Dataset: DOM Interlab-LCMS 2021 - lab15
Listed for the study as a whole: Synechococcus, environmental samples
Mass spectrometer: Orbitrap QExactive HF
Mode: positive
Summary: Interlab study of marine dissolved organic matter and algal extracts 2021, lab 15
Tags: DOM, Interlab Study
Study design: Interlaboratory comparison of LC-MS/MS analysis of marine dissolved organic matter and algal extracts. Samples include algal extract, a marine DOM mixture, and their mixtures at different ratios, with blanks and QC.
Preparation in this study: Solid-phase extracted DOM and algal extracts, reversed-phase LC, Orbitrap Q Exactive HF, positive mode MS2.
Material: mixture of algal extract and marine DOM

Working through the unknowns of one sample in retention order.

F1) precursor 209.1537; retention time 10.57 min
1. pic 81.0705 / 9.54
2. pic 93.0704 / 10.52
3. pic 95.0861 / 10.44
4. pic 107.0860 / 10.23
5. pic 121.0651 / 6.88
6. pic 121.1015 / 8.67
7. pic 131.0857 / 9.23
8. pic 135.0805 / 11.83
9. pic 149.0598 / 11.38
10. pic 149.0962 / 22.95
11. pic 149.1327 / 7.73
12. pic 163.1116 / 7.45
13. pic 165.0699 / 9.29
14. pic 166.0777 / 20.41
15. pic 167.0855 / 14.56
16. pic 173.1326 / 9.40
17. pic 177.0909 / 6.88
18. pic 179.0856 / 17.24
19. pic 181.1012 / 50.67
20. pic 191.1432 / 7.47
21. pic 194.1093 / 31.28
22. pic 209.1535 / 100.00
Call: Precursor loses H2O to 191.1432, 2 H2O to 173.1326, C2H6O to 163.1116, C2H4O2 to 149.1327. Fragment formulas: 149.0962 C10H13O+, 135.0805 C9H11O+, 95.0861 C7H11+, 93.0704 C7H9+. Composition C13H21O2+; not identified further.

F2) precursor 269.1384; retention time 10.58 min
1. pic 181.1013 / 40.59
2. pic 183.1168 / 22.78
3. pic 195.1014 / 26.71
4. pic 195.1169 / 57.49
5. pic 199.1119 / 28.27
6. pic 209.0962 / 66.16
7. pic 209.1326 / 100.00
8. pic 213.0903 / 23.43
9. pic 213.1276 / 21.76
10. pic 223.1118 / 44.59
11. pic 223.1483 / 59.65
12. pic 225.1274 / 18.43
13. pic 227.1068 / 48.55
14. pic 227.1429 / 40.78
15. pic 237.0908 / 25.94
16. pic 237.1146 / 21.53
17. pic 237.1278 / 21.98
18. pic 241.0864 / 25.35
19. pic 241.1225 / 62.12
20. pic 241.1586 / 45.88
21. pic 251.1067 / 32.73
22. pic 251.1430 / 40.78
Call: No formula scored well. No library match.

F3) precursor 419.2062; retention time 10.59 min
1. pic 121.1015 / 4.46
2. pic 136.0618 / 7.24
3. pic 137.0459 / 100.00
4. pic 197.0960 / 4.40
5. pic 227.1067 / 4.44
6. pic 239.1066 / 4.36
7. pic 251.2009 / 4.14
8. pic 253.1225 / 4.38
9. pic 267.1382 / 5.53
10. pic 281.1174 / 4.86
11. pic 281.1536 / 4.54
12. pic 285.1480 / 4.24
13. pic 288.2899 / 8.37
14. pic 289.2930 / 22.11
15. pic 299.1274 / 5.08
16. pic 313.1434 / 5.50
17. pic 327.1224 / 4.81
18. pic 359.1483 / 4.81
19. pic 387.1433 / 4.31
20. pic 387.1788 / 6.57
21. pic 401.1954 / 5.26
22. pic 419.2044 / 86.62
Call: Low-mass fragments fit 137.0459 C5H5N4O+, 136.0618 C5H6N5+. No formula scored well. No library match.

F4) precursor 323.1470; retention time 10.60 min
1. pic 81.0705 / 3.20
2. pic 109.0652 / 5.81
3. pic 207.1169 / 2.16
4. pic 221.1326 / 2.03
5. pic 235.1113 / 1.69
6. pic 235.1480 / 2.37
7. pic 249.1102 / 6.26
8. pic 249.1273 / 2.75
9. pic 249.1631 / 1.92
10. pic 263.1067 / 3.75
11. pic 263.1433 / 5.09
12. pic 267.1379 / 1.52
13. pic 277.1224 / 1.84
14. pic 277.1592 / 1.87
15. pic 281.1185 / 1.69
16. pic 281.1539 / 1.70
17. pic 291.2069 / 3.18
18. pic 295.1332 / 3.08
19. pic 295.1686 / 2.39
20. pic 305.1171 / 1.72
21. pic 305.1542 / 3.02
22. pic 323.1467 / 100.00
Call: Reads as metal adduct ion.

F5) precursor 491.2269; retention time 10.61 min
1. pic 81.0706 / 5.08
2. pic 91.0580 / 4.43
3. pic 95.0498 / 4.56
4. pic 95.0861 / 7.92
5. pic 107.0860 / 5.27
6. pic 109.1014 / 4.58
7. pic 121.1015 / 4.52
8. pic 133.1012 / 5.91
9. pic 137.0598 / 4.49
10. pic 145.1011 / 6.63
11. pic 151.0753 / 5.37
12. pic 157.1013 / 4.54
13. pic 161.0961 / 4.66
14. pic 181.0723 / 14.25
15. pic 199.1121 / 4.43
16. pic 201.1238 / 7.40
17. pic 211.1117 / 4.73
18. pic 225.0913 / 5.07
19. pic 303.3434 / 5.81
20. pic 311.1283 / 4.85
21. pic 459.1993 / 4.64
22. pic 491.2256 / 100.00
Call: Low-mass fragments fit 161.0961 C11H13O+, 157.1013 C12H13+, 145.1011 C11H13+, 133.1012 C10H13+, 109.1014 C8H13+, 107.0860 C8H11+, 95.0861 C7H11+, 95.0498 C6H7O+. No formula scored well. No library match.

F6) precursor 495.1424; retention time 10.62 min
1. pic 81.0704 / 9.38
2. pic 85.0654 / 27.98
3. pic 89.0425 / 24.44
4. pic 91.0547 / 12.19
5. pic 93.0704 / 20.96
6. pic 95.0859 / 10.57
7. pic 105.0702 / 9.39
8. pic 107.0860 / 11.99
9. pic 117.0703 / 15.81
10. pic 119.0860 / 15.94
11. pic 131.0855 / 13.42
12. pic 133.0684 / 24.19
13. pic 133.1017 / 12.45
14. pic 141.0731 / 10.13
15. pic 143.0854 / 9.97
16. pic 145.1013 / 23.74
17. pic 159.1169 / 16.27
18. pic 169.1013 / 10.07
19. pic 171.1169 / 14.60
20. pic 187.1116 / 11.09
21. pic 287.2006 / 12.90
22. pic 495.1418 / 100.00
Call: Low-mass fragments fit 171.1169 C13H15+, 159.1169 C12H15+, 145.1013 C11H13+, 131.0855 C10H11+, 119.0860 C9H11+, 117.0703 C9H9+, 93.0704 C7H9+, 85.0654 C5H9O+. Ranked ion formulas (unconfirmed): C22H27N2O9S+, score 0.09. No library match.

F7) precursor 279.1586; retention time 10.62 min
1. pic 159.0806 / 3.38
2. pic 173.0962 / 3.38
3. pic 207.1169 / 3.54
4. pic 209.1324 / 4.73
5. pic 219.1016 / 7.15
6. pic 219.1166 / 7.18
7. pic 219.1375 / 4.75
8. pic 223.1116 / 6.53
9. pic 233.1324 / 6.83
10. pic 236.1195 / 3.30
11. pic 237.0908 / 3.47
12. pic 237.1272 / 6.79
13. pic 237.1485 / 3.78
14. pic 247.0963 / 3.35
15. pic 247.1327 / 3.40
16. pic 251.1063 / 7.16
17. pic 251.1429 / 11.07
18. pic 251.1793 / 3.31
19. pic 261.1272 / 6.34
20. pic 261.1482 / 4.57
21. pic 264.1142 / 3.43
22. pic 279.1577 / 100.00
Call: Precursor loses H2O to 261.1482, CH4O to 247.1327, C2H2O to 237.1485, C2H4O2 to 219.1375. Low-mass fragments fit 159.0806 C11H11O+. No formula scored well. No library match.

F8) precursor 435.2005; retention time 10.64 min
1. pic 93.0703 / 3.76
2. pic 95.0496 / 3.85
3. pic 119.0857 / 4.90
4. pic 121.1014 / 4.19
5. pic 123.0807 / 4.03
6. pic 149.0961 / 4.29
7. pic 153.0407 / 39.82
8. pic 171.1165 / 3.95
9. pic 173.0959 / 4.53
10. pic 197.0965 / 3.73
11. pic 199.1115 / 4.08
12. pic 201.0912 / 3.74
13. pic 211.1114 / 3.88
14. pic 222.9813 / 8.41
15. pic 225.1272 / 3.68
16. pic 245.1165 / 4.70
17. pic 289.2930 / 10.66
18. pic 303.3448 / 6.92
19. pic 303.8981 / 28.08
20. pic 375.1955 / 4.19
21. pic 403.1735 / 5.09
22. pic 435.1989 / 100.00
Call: Low-mass fragments fit 149.0961 C10H13O+, 123.0807 C8H11O+, 121.1014 C9H13+, 119.0857 C9H11+, 95.0496 C6H7O+, 93.0703 C7H9+. No formula scored well. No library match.

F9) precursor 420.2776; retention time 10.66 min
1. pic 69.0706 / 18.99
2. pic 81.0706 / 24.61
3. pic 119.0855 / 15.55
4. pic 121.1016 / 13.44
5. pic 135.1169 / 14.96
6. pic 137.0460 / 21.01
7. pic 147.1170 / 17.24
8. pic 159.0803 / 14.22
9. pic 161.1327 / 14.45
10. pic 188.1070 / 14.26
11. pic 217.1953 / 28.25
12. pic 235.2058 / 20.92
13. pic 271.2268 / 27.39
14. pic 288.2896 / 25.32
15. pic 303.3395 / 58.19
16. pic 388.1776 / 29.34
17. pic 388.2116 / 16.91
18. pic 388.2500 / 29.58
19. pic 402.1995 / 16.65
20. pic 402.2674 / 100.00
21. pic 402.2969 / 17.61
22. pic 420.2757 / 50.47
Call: Precursor loses H2O to 402.2674. Low-mass fragments fit 161.1327 C12H17+, 147.1170 C11H15+, 137.0460 C5H5N4O+, 135.1169 C10H15+, 121.1016 C9H13+, 119.0855 C9H11+. No formula scored well. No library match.

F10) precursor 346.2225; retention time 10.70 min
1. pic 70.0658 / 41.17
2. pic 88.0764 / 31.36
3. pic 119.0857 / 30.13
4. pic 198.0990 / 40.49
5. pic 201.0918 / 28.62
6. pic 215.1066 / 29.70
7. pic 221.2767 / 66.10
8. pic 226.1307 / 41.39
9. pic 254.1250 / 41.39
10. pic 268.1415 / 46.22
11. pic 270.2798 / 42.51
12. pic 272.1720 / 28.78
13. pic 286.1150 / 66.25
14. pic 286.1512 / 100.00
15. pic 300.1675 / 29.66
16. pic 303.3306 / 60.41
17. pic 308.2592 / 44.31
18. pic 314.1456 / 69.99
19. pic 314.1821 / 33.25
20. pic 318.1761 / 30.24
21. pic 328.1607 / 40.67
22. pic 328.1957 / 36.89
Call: Low-mass fragments fit 119.0857 C9H11+, 70.0658 C4H8N+. No formula scored well. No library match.

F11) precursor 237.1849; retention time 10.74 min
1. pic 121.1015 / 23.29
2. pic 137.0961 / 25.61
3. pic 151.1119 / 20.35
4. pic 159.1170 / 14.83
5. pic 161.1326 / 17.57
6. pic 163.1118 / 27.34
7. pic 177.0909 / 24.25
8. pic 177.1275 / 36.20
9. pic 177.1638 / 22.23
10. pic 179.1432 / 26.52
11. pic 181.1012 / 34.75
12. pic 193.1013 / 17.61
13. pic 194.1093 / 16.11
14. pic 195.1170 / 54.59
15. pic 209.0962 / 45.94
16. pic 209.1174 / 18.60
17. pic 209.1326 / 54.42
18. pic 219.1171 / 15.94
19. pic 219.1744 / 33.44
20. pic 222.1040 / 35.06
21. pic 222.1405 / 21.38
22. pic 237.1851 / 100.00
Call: Precursor loses H2O to 219.1744, C2H4O2 to 177.1638. Peaks explained: 219.1744 C15H23O+, 179.1432 C12H19O+, 177.1275 C12H17O+, 163.1118 C11H15O+, 137.0961 C9H13O+, 121.1015 C9H13+. Likely formula C15H24O2 ([M+H]+, ion C15H25O2+).

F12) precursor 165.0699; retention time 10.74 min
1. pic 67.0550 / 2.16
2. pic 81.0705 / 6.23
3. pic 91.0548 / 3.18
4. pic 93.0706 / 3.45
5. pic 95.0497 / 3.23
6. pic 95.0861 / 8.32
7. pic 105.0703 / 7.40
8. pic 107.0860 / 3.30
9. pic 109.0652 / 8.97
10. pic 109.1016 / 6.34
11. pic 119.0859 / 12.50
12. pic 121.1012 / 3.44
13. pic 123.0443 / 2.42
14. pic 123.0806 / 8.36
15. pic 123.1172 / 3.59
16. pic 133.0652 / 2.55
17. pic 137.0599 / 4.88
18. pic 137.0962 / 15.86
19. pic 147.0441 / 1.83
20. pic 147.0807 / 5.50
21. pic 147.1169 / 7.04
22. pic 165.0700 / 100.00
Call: Low-mass fragments fit 91.0548 C7H7+. No formula scored well. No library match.

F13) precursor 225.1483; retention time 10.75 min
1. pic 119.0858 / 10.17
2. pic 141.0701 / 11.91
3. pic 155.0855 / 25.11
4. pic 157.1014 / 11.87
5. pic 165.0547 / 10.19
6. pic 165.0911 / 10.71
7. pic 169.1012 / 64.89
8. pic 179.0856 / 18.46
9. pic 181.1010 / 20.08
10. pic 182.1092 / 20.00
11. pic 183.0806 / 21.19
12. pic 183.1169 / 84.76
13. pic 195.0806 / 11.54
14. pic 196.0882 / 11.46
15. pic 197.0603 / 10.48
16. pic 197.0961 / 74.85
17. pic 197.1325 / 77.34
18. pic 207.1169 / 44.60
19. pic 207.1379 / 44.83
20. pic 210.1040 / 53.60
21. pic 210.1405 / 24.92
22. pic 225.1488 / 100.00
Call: Precursor loses H2O to 207.1379. Main product ions: 207.1379 C13H19O2+, 155.0855 C12H11+. Likely formula C13H20O3 ([M+H]+, ion C13H21O3+).

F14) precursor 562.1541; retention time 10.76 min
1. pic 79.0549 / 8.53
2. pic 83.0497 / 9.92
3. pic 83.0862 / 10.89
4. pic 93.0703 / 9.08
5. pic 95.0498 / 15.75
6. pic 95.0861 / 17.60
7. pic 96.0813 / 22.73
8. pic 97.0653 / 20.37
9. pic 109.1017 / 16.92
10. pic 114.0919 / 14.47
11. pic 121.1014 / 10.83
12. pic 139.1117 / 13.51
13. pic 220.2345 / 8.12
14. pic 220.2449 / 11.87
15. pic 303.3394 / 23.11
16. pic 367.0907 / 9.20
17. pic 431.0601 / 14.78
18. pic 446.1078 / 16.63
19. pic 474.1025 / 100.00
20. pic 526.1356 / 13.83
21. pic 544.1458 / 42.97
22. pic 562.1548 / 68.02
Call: Precursor loses H2O to 544.1458. Low-mass fragments fit 139.1117 C9H15O+, 121.1014 C9H13+, 114.0919 C6H12NO+, 109.1017 C8H13+, 97.0653 C6H9O+, 96.0813 C6H10N+, 95.0861 C7H11+, 95.0498 C6H7O+. No formula scored well. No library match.

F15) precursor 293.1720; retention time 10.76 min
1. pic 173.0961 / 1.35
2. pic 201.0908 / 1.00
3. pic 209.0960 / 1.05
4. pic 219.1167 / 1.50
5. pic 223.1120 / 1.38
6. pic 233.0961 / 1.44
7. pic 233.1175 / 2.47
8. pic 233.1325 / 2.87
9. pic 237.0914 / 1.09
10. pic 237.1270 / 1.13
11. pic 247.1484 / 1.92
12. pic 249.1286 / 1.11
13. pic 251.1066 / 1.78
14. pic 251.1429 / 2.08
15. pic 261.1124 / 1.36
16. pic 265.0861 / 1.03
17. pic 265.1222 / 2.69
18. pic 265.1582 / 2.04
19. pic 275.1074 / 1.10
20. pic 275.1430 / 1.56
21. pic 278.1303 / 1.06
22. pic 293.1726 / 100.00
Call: No formula scored well. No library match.

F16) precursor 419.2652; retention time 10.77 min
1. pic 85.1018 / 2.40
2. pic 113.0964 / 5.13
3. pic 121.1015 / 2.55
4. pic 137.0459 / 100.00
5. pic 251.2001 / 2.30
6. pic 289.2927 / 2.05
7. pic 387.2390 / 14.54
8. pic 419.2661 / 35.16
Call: Precursor loses CH4O to 387.2390. Fragment formulas: 387.2390 C21H31N4O3+, 137.0459 C5H5N4O+, 113.0964 C7H13O+. Likely formula C22H34N4O4 ([M+H]+, ion C22H35N4O4+).

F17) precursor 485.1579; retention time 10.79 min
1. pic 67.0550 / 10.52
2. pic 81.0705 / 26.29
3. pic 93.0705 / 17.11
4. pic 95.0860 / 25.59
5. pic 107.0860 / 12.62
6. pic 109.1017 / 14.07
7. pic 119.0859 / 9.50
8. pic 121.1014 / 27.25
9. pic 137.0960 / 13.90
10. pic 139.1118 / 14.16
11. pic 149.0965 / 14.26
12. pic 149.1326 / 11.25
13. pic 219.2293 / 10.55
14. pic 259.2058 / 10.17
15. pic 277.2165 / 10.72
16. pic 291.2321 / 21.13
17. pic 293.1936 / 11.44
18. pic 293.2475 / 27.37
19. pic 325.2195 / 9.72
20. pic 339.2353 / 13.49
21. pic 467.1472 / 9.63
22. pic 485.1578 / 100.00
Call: Low-mass fragments fit 149.0965 C10H13O+, 139.1118 C9H15O+, 137.0960 C9H13O+, 121.1014 C9H13+, 109.1017 C8H13+, 95.0860 C7H11+, 93.0705 C7H9+, 81.0705 C6H9+. No formula scored well. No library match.

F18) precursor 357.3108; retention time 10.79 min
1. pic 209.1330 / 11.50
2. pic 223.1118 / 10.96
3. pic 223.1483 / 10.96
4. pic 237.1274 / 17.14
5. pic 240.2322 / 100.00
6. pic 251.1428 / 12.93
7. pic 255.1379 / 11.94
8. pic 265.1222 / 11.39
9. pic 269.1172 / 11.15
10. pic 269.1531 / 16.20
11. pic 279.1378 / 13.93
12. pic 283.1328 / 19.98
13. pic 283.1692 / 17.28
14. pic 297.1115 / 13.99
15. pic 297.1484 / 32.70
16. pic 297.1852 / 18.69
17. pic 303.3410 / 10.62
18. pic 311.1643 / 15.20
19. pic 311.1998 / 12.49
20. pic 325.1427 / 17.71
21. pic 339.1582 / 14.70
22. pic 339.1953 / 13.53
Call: Likely formula C20H40N2O3 ([M+H]+, ion C20H41N2O3+).

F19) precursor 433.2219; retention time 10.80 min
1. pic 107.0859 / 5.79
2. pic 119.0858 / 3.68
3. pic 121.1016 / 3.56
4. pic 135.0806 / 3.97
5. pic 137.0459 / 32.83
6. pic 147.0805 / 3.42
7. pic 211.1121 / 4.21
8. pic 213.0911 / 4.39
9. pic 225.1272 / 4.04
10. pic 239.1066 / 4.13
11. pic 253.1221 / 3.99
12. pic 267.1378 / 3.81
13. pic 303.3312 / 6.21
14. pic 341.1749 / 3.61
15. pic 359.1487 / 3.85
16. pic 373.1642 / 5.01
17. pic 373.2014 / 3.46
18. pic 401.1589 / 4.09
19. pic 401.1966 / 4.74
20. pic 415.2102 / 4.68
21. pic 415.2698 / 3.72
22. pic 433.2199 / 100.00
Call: Precursor loses CH4O to 401.1966. Ranked ion formulas (unconfirmed): C23H28F3N4O+, score 0.85. The first would be C23H27F3N4O as [M+H]+. Under C23H28F3N4O+: fragments: 401.1966 C22H24F3N4+, 373.1642 C20H20F3N4+, 137.0459 C5H5N4O+, 107.0859 C8H11+. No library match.

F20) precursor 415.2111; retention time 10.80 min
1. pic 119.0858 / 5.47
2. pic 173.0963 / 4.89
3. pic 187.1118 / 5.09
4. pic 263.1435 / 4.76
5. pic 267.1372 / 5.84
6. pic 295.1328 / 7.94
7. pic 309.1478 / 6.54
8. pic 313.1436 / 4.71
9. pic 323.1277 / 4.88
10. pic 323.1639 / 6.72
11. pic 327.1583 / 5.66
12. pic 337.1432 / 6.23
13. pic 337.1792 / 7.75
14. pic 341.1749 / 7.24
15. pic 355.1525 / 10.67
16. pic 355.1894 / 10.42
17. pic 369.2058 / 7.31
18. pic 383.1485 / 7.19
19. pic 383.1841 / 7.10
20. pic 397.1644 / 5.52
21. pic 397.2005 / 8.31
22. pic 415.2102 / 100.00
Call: Precursor loses H2O to 397.2005, CH2O2 to 369.2058. Composition C24H31O6+; not identified further.

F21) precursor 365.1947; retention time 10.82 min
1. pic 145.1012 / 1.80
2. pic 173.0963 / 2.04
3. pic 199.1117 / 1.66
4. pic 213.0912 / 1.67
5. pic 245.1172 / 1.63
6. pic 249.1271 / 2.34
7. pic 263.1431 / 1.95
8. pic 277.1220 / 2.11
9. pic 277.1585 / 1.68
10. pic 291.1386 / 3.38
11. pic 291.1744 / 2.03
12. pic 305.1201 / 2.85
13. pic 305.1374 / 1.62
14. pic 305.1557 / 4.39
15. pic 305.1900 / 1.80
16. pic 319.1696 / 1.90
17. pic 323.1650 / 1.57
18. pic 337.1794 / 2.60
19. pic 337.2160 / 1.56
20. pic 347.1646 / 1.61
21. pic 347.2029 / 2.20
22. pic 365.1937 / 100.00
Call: Reads as metal adduct ion.

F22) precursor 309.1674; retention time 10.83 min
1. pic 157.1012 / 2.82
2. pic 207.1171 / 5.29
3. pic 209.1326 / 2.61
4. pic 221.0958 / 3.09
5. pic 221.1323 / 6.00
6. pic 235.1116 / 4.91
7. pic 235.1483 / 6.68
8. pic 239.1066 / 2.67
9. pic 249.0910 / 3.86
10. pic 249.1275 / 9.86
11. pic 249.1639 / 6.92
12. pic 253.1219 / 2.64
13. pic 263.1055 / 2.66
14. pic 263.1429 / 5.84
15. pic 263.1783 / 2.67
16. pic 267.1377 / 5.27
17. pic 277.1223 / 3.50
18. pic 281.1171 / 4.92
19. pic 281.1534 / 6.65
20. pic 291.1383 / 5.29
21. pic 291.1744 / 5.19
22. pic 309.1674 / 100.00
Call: Probably not a sample metabolite as such: calcium adduct ion, CaC15H29N2S+.
